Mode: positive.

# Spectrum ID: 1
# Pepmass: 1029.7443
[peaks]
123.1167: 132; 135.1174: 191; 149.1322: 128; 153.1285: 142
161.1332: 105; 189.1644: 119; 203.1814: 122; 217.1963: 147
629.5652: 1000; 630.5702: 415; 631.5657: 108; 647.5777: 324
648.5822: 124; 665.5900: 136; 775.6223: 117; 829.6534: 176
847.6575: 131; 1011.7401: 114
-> Fragments with one fitting formula: 161.1332 C12H17+, 149.1322 C11H17+, 135.1174 C10H15+, 123.1167 C9H15+. Formula: undetermined. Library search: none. RT = 5.8 min

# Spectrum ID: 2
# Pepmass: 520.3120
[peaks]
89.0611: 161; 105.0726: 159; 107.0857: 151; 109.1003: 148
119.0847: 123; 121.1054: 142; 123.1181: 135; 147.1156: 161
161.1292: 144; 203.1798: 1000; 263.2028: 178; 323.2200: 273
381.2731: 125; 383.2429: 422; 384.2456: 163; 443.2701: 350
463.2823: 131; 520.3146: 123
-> Tentative composition C25H46NO10+. This scan alone may not settle the call. RT = 5.8 min

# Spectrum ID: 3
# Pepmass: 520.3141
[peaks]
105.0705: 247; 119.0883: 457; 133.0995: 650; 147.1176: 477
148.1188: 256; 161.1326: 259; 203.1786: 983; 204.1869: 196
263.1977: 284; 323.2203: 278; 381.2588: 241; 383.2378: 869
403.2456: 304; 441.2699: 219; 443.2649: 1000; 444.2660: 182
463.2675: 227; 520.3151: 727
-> Fragments with one fitting formula: 161.1326 C12H17+, 105.0705 C8H9+. Formula: undetermined. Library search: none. RT = 5.8 min

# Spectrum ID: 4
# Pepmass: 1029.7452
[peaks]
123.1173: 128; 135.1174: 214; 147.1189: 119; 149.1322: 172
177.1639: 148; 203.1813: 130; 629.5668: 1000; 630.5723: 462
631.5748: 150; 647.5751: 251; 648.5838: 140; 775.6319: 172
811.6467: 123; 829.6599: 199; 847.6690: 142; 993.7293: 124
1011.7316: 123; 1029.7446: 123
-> Mass differences fit H2O to 1011.7316. Tentative composition C57H105O15+. RT = 5.8 min

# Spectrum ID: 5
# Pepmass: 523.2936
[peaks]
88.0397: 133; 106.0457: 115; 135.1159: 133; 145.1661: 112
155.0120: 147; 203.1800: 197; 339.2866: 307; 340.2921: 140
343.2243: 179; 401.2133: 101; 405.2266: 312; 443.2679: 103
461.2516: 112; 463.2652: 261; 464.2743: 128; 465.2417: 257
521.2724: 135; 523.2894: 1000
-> Tentative composition C28H43O9+. This scan alone may not settle the call. RT = 5.8 min

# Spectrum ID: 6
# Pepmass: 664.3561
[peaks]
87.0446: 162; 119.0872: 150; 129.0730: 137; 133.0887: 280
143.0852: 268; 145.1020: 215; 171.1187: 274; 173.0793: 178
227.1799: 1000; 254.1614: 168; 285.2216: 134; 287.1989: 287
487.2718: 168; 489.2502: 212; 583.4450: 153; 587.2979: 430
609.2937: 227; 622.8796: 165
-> Tentative composition C31H54NO14+. This ion alone may not settle the call. RT = 5.8 min

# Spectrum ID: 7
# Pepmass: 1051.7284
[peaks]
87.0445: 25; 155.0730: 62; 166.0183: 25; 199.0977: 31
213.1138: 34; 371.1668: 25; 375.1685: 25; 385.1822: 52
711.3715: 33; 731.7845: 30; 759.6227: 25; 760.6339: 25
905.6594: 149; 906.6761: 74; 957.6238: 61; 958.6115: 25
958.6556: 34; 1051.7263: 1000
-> Fragments with one fitting formula: 87.0445 C4H7O2+. Formula: undetermined. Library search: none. RT = 5.8 min

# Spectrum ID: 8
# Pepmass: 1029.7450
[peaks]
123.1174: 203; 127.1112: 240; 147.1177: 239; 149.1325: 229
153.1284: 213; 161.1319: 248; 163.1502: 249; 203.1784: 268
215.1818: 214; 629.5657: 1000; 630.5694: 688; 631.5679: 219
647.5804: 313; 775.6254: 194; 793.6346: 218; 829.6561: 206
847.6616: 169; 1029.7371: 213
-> Fragments with one fitting formula: 161.1319 C12H17+, 149.1325 C11H17+, 123.1174 C9H15+. Formula: undetermined. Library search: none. RT = 5.9 min

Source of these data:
Organism: Homo sapiens
Acquired on: maXis
Preparation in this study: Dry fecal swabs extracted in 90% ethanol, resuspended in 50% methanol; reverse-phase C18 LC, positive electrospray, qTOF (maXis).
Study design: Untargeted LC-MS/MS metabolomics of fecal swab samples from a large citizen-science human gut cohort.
Clinical group: unhealthy (not otherwise specified)
Extract: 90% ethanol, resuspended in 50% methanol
Material: feces
Data set: AmericanGut3K dataset
MassIVE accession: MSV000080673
